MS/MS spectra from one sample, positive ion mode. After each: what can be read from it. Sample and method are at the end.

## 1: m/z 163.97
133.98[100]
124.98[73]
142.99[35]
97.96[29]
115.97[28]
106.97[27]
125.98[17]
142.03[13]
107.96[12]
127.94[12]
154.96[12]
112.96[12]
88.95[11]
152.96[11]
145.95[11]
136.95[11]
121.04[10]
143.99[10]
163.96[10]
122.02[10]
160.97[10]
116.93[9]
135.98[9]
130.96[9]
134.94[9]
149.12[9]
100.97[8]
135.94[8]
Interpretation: Reads as inorganic or metal-containing ion. Eluted at 1.0 min.

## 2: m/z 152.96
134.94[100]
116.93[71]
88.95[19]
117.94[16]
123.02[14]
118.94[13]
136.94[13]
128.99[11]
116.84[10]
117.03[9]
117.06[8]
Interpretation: Reads as inorganic or metal-containing ion. This scan alone may not settle the call. Eluted at 1.2 min.

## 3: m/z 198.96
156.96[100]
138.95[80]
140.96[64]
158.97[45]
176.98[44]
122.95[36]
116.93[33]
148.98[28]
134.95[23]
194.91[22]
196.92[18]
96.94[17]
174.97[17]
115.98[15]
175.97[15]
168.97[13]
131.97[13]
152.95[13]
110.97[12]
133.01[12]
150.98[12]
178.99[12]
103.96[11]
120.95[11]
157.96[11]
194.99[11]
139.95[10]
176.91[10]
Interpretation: Reads as inorganic or metal-containing ion. Eluted at 1.2 min.

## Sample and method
Source: Acropora yongei
Instrument: maXis
Study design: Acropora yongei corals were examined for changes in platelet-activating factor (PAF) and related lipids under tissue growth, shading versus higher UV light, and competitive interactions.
Material: coral tissue extract
Method: C18 UPLC, positive ESI, maXis Q-TOF
Extract: 70% methanol
Data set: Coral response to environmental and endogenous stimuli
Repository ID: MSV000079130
